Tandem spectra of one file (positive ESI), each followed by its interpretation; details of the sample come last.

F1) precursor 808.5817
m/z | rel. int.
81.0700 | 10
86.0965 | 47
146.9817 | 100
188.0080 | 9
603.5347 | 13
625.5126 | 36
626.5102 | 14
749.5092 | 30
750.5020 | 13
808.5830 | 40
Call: C44H84NNaO8P+; most likely C44H84NO8P as [M+Na]+. No structure assigned. Retention 130 s.
Peaks: m/z 808.5830 C44H84NNaO8P+ precursor; m/z 750.5020 C40H74NNaO8P+ (loss of C4H10); m/z 749.5092 C41H75NaO8P+ (loss of C3H9N); m/z 188.0080 C4H8NNaO4P+; m/z 146.9817 C2H5NaO4P+; m/z 86.0965 C5H12N+; m/z 81.0700 C6H9+

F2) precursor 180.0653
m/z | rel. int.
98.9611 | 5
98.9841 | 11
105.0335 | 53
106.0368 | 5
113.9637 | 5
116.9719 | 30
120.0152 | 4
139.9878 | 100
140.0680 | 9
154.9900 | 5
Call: Composition C9H10NO3+; not identified further. Much of the strong signal is not assigned to this ion. Retention 131 s.

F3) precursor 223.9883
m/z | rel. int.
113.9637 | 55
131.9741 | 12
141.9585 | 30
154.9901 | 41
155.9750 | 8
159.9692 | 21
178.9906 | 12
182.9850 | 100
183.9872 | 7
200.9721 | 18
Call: Likely inorganic or metal-containing ion. Retention 132 s.

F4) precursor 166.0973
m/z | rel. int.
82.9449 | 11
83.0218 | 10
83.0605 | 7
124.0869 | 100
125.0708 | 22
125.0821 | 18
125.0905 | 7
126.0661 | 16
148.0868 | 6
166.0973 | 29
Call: C8H12N3O+; most likely C8H11N3O as [M+H]+. No structure assigned. Retention 132 s.
Peaks: m/z 166.0973 C8H12N3O+ precursor; m/z 148.0868 C8H10N3+ (loss of H2O); m/z 126.0661 C5H8N3O+ (loss of C3H4); m/z 125.0708 C6H9N2O+ (loss of C2H3N); m/z 124.0869 C6H10N3+ (loss of C2H2O); m/z 83.0605 C4H7N2+ (loss of C4H5NO)
Structure candidates for C8H11N3O [M+H]+, most likely first: N-(2,5-dimethylpyrimidin-4-yl)acetamide, CC(=O)Nc1nc(C)ncc1C (in silico) 0.09; CC(=O)Nc1cnc(C)nc1C (in silico) 0.04; CC(=O)Nc1nc(C)cnc1C (in silico) 0.04; none of these 0.83

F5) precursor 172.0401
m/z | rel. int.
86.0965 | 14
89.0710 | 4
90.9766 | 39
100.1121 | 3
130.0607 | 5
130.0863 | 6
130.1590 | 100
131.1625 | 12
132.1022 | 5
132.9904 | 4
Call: No formula scored well. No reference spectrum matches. Retention 134 s.

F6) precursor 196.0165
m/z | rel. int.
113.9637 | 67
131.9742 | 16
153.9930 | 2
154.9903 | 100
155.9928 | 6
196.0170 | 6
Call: Likely inorganic or metal-containing ion. Retention 135 s.

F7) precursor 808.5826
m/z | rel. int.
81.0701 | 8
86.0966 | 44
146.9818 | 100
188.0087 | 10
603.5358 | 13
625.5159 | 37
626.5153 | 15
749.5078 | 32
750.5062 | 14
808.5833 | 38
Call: C44H84NNaO8P+; most likely C44H84NO8P as [M+Na]+. No structure assigned. Likely class: Glycerophospholipids. Retention 136 s.
Peaks: m/z 808.5833 C44H84NNaO8P+ precursor; m/z 750.5062 C40H74NNaO8P+ (loss of C4H10); m/z 749.5078 C41H75NaO8P+ (loss of C3H9N); m/z 603.5358 C39H71O4+; m/z 188.0087 C4H8NNaO4P+; m/z 146.9818 C2H5NaO4P+; m/z 86.0966 C5H12N+; m/z 81.0701 C6H9+

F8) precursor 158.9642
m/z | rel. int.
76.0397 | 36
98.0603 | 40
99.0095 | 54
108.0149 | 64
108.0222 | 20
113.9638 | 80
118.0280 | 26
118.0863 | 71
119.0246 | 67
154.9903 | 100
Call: No formula scored well. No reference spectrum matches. Retention 136 s.

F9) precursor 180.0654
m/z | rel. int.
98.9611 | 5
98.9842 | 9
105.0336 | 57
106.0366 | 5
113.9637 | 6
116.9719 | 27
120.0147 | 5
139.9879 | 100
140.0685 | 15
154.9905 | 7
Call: Composition C9H10NO3+; not identified further. Much of the strong signal is not assigned to this ion. Retention 137 s.

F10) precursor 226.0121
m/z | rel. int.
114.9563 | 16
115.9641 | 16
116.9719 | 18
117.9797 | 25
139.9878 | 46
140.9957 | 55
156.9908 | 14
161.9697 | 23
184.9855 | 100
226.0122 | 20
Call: Likely inorganic or metal-containing ion. Retention 139 s.

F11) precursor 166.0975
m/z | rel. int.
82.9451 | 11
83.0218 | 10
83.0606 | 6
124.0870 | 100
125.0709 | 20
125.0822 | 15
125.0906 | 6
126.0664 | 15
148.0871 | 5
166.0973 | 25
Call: C8H12N3O+; most likely C8H11N3O as [M+H]+. No structure assigned. Retention 139 s.
Peaks: m/z 166.0973 C8H12N3O+ precursor; m/z 148.0871 C8H10N3+ (loss of H2O); m/z 126.0664 C5H8N3O+ (loss of C3H4); m/z 125.0709 C6H9N2O+ (loss of C2H3N); m/z 124.0870 C6H10N3+ (loss of C2H2O); m/z 83.0606 C4H7N2+ (loss of C4H5NO)
Structure candidates for C8H11N3O [M+H]+, most likely first: N-(2,5-dimethylpyrimidin-4-yl)acetamide, CC(=O)Nc1nc(C)ncc1C (in silico) 0.09; CC(=O)Nc1cnc(C)nc1C (in silico) 0.04; CC(=O)Nc1nc(C)cnc1C (in silico) 0.04; none of these 0.83

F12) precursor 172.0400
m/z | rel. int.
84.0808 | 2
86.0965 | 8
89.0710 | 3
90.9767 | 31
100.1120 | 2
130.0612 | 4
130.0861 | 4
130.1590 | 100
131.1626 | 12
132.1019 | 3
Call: No formula scored well. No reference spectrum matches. Retention 140 s.

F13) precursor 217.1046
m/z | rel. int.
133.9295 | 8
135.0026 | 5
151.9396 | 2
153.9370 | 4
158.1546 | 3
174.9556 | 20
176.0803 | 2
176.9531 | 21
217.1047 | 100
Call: Likely inorganic or metal-containing ion. Retention 140 s.

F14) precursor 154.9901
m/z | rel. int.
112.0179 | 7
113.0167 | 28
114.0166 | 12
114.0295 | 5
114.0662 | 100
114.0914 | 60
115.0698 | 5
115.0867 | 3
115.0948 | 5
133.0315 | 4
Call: No formula scored well. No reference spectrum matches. Retention 141 s.

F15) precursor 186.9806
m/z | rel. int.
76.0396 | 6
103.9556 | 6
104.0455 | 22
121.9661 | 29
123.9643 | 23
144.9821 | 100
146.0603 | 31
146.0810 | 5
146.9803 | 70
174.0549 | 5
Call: Likely inorganic or metal-containing ion. Retention 142 s.

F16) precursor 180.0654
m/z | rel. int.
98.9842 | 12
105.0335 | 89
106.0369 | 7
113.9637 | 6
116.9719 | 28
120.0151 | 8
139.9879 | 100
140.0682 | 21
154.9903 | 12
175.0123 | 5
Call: Composition C9H10NO3+; not identified further. Much of the strong signal is not assigned to this ion. Retention 142 s.

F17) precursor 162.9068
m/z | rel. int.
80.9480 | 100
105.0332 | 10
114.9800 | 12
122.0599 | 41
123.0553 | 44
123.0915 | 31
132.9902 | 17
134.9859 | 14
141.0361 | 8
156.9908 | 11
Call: No formula scored well. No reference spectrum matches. Retention 144 s.

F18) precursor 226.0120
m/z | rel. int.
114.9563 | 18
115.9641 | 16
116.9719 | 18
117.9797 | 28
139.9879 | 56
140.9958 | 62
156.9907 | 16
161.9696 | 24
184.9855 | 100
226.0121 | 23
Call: Likely inorganic or metal-containing ion. Retention 144 s.

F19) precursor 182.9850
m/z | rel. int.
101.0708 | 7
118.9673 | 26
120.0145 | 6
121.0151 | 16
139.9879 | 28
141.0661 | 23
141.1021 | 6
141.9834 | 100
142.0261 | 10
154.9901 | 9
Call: No formula scored well. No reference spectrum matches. Retention 145 s.

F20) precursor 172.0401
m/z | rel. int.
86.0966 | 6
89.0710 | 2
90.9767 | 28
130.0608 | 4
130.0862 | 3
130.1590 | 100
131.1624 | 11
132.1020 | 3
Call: Tentative composition C10H6NO2+. May be an in-source fragment. Much of the strong signal is not assigned to this ion. Retention 145 s.

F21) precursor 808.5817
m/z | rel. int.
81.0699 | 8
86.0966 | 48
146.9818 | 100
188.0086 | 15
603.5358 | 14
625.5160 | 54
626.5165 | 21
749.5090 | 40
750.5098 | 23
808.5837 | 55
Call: C44H84NNaO8P+; most likely C44H84NO8P as [M+Na]+. No structure assigned. Likely class: Glycerophospholipids. Retention 147 s.
Peaks: m/z 808.5837 C44H84NNaO8P+ precursor; m/z 749.5090 C41H75NaO8P+ (loss of C3H9N); m/z 603.5358 C39H71O4+; m/z 188.0086 C4H8NNaO4P+; m/z 146.9818 C2H5NaO4P+; m/z 86.0966 C5H12N+; m/z 81.0699 C6H9+

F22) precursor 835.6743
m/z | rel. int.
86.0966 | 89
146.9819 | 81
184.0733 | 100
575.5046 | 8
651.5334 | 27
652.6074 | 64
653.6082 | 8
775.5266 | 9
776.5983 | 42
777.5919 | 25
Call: No formula scored well. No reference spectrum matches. Retention 149 s.

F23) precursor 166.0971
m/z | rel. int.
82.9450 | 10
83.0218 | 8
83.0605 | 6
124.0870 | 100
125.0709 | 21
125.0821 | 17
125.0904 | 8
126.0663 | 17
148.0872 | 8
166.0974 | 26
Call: C8H12N3O+; most likely C8H11N3O as [M+H]+. No structure assigned. Retention 150 s.
Peaks: m/z 166.0974 C8H12N3O+ precursor; m/z 148.0872 C8H10N3+ (loss of H2O); m/z 126.0663 C5H8N3O+ (loss of C3H4); m/z 125.0709 C6H9N2O+ (loss of C2H3N); m/z 124.0870 C6H10N3+ (loss of C2H2O); m/z 83.0605 C4H7N2+ (loss of C4H5NO)
Structure candidates for C8H11N3O [M+H]+, most likely first: N-(2,5-dimethylpyrimidin-4-yl)acetamide, CC(=O)Nc1nc(C)ncc1C (in silico) 0.09; CC(=O)Nc1cnc(C)nc1C (in silico) 0.04; CC(=O)Nc1nc(C)cnc1C (in silico) 0.04; none of these 0.83

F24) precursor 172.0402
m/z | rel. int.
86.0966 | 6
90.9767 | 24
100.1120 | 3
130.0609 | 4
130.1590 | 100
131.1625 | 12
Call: No formula scored well. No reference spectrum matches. Retention 151 s.

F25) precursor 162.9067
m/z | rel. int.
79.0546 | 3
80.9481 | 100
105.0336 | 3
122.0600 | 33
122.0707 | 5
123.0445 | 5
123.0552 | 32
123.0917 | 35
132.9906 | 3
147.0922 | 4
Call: No formula scored well. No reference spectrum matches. Retention 151 s.

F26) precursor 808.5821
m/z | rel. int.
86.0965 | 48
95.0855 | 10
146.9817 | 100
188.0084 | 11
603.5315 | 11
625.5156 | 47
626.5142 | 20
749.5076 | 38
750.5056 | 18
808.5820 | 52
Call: C44H84NNaO8P+; most likely C44H84NO8P as [M+Na]+. No structure assigned. Likely class: Glycerophospholipids. Retention 152 s.
Peaks: m/z 808.5820 C44H84NNaO8P+ precursor; m/z 750.5056 C40H74NNaO8P+ (loss of C4H10); m/z 749.5076 C41H75NaO8P+ (loss of C3H9N); m/z 603.5315 C37H72NaO4+; m/z 188.0084 C4H8NNaO4P+; m/z 146.9817 C2H5NaO4P+; m/z 95.0855 C7H11+; m/z 86.0965 C5H12N+

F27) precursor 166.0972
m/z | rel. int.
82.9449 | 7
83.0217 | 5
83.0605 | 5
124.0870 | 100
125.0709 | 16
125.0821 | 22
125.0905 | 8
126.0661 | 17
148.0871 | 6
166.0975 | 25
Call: C8H12N3O+; most likely C8H11N3O as [M+H]+. No structure assigned. Retention 155 s.
Peaks: m/z 166.0975 C8H12N3O+ precursor; m/z 148.0871 C8H10N3+ (loss of H2O); m/z 126.0661 C5H8N3O+ (loss of C3H4); m/z 125.0709 C6H9N2O+ (loss of C2H3N); m/z 124.0870 C6H10N3+ (loss of C2H2O); m/z 83.0605 C4H7N2+ (loss of C4H5NO)
Structure candidates for C8H11N3O [M+H]+, most likely first: N-(2,5-dimethylpyrimidin-4-yl)acetamide, CC(=O)Nc1nc(C)ncc1C (in silico) 0.09; CC(=O)Nc1cnc(C)nc1C (in silico) 0.04; CC(=O)Nc1nc(C)cnc1C (in silico) 0.04; none of these 0.83

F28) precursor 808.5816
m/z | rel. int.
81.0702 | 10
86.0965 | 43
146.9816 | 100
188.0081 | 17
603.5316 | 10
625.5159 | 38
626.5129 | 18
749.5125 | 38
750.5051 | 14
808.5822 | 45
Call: Composition C44H84NNaO8P+; not identified further. Likely class: Glycerophospholipids. Retention 157 s.
Peaks: m/z 808.5822 C44H84NNaO8P+ precursor; m/z 750.5051 C40H74NNaO8P+ (loss of C4H10); m/z 749.5125 C41H75NaO8P+ (loss of C3H9N); m/z 188.0081 C4H8NNaO4P+; m/z 146.9816 C2H5NaO4P+; m/z 86.0965 C5H12N+; m/z 81.0702 C6H9+

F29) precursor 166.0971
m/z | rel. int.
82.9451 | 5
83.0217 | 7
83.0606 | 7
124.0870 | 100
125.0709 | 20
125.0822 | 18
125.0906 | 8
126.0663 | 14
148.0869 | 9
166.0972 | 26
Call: C8H12N3O+; most likely C8H11N3O as [M+H]+. No structure assigned. Retention 161 s.
Peaks: m/z 166.0972 C8H12N3O+ precursor; m/z 148.0869 C8H10N3+ (loss of H2O); m/z 126.0663 C5H8N3O+ (loss of C3H4); m/z 125.0709 C6H9N2O+ (loss of C2H3N); m/z 124.0870 C6H10N3+ (loss of C2H2O); m/z 83.0606 C4H7N2+ (loss of C4H5NO)
Structure candidates for C8H11N3O [M+H]+, most likely first: N-(2,5-dimethylpyrimidin-4-yl)acetamide, CC(=O)Nc1nc(C)ncc1C (in silico) 0.09; CC(=O)Nc1cnc(C)nc1C (in silico) 0.04; CC(=O)Nc1nc(C)cnc1C (in silico) 0.04; none of these 0.83

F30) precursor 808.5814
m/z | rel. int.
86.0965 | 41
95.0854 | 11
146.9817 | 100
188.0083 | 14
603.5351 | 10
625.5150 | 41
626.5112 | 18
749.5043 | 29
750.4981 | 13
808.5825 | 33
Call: C44H84NNaO8P+; most likely C44H84NO8P as [M+Na]+. No structure assigned. Likely class: Glycerophospholipids. Retention 163 s.
Peaks: m/z 808.5825 C44H84NNaO8P+ precursor; m/z 188.0083 C4H8NNaO4P+; m/z 146.9817 C2H5NaO4P+; m/z 95.0854 C7H11+; m/z 86.0965 C5H12N+

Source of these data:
Mass spectrometer: Q Exactive
Method: C18 RP-UHPLC, Q Exactive, positive mode
Run type: blank
MassIVE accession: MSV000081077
